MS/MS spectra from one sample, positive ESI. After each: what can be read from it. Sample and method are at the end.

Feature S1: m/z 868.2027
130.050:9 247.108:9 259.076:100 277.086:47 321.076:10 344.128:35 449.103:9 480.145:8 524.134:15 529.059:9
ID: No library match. Formula: undetermined. Low-mass fragments fit 130.050 C5H8NO3+. CE 30.

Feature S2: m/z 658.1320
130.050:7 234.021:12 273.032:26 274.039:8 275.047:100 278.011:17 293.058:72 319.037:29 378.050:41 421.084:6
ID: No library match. Formula candidates: C27H29N3NaO13S+ 0.21. Low-mass fragments fit 130.050 C5H8NO3+. CE 30.

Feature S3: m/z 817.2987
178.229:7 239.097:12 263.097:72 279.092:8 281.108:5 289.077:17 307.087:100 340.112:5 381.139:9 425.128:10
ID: Best ion formula, uncertain: C40H51Cl2N4O10+. (p = 0.53). CE 50.
Peaks:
- 239.097 C11H21Cl2O+
- 263.097 C13H21Cl2O+
- 340.112 C26H14N+

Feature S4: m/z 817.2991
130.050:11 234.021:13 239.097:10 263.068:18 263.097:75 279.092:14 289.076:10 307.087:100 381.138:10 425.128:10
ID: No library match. Formula: undetermined. Low-mass fragments fit 130.050 C5H8NO3+. CE 50.

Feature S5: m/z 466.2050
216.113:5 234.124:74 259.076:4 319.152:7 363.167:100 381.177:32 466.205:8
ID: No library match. Formula: undetermined. CE 20.

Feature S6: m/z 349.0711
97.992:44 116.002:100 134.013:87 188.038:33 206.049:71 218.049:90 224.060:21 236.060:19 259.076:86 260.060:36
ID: Probably not a sample metabolite as such: calcium adduct ion, CaC14H17N2O6+. (p = 0.61). CE 40.

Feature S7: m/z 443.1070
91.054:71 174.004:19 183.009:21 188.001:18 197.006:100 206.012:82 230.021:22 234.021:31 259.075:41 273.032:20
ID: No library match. Formula: undetermined. Low-mass fragments fit 91.054 C7H7+. CE 50.

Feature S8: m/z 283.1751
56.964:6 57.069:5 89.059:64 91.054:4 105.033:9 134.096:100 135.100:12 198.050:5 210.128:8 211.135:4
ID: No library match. Formula: undetermined. Low-mass fragments fit 134.096 C9H12N+, 89.059 C4H9O2+. CE 50.

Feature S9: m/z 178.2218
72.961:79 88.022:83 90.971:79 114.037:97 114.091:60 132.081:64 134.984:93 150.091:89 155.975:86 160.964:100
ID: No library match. Formula: undetermined. CE 10.

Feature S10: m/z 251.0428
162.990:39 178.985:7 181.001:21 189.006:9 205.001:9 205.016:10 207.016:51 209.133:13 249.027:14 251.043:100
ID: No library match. Formula candidates: C7H12N2O6P+ 0.10. Neutral losses: C2H6O to 205.001. CE 20.

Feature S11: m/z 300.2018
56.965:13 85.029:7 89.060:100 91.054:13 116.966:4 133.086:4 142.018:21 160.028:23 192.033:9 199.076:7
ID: Likely Hexaethylene glycol, OCCOCCOCCOCCOCCOCCO (C12H26O7, [M+NH4]+). This scan alone may not settle the call. (p = 0.76). CE 50.
Peaks:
- 85.029 C4H5O2+
- 89.060 C4H9O2+ from *CCOCCO
- 91.054 C7H7+
Structure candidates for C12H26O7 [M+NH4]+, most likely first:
- Hexaethylene glycol, OCCOCCOCCOCCOCCOCCO: 0.76
- none of these: 0.24

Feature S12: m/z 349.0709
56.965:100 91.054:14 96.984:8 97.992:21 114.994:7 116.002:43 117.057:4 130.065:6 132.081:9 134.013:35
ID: Ion formula C20H13O6+; adduct and structure open. This scan alone may not settle the call. Much of the strong signal is not assigned to this ion. CE 80.

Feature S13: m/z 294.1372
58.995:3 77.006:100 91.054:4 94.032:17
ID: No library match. Formula candidates: C12H24NO5S+ 0.85. If right, neutral C12H23NO5S, [M+H]+. If C12H24NO5S+: main product ions: 94.032 C2H8NOS+, 77.006 C2H5OS+. CE 40.

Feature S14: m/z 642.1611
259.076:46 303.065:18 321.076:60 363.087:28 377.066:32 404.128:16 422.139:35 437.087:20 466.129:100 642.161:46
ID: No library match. Formula candidates: C34H28NO12+ 0.79. If C34H28NO12+: assigned ions: 466.129 C28H20NO6+, 437.087 C23H17O9+, 422.139 C27H20NO4+, 404.128 C27H18NO3+, 377.066 C21H13O7+, 363.087 C21H15O6+, 321.076 C19H13O5+, 303.065 C19H11O4+, 259.076 C18H11O2+. Neutral losses: C6H8O6 to 466.129. CE 20.

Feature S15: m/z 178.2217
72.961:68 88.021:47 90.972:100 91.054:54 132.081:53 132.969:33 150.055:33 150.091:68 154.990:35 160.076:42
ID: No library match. Formula: undetermined. CE 20.

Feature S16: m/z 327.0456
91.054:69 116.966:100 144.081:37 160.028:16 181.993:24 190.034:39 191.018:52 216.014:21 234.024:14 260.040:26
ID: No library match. Formula: undetermined. Low-mass fragments fit 91.054 C7H7+. CE 50.

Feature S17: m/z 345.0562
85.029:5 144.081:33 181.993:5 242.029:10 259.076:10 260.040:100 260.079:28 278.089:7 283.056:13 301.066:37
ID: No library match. Formula: undetermined. Neutral losses: CO2 to 301.066. Low-mass fragments fit 144.081 C10H10N+, 85.029 C4H5O2+. CE 30.

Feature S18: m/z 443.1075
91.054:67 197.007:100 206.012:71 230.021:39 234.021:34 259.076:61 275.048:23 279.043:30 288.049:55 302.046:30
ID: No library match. Formula: undetermined. Low-mass fragments fit 91.054 C7H7+. CE 40.

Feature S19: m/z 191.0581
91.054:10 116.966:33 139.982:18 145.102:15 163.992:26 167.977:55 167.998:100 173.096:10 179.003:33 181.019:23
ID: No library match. Formula: undetermined. CE 20.

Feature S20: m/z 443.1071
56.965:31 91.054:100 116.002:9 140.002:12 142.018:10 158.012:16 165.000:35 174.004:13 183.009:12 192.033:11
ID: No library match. Formula: undetermined. Low-mass fragments fit 91.054 C7H7+. CE 80.

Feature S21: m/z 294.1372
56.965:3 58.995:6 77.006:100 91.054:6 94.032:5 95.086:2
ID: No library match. Formula candidates: C12H24NO5S+ 0.85. If right, neutral C12H23NO5S, [M+H]+. If C12H24NO5S+: peaks explained: 94.032 C2H8NOS+, 91.054 C7H7+, 77.006 C2H5OS+, 58.995 C2H3S+. CE 50.

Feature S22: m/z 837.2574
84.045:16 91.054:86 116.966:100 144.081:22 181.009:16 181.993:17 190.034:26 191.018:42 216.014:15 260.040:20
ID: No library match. Formula: undetermined. Low-mass fragments fit 144.081 C10H10N+, 91.054 C7H7+, 84.045 C4H6NO+. CE 80.

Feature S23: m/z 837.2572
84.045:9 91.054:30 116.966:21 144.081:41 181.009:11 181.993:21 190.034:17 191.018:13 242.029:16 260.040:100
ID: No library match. Formula: undetermined. Low-mass fragments fit 144.081 C10H10N+, 91.054 C7H7+, 84.045 C4H6NO+. CE 60.

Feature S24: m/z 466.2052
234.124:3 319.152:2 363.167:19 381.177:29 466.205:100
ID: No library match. Formula: undetermined. CE 10.

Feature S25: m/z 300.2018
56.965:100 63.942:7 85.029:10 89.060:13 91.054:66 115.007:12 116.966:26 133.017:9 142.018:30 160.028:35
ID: Ion formula C12H30NO7+; adduct and structure open. This scan alone may not settle the call. Much of the strong signal is not assigned to this ion. CE 80.

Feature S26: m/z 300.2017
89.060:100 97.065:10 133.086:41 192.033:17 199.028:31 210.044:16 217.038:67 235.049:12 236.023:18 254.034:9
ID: Ion formula C12H30NO7+; adduct and structure open. This scan alone may not settle the call. Much of the strong signal is not assigned to this ion. CE 30.

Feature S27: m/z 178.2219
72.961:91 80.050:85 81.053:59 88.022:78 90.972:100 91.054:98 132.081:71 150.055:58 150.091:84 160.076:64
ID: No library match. Formula: undetermined. CE 25.

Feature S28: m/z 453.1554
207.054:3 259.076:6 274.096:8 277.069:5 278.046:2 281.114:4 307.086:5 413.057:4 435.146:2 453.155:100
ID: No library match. Formula: undetermined. Neutral losses: H2O to 435.146. CE 20.

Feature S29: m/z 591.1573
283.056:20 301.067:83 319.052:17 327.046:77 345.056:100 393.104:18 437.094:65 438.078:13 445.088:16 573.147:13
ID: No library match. Formula candidates: C25H27N4O13+ 0.71. If right, neutral C25H26N4O13, [M+H]+. If C25H27N4O13+: peaks explained: 573.147 C25H25N4O12+, 445.088 C20H17N2O10+, 438.078 C17H16N3O11+, 437.094 C17H17N4O10+, 345.056 C12H13N2O10+, 327.046 C12H11N2O9+, 301.067 C11H13N2O8+, 283.056 C11H11N2O7+. Neutral losses: H2O to 573.147. CE 25.

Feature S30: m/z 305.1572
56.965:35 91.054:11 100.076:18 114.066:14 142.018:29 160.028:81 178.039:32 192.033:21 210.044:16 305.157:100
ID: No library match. Formula: undetermined. Low-mass fragments fit 114.066 C4H8N3O+, 100.076 C5H10NO+, 91.054 C7H7+. CE 50.

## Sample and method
Source given for the study: Homo sapiens
Study: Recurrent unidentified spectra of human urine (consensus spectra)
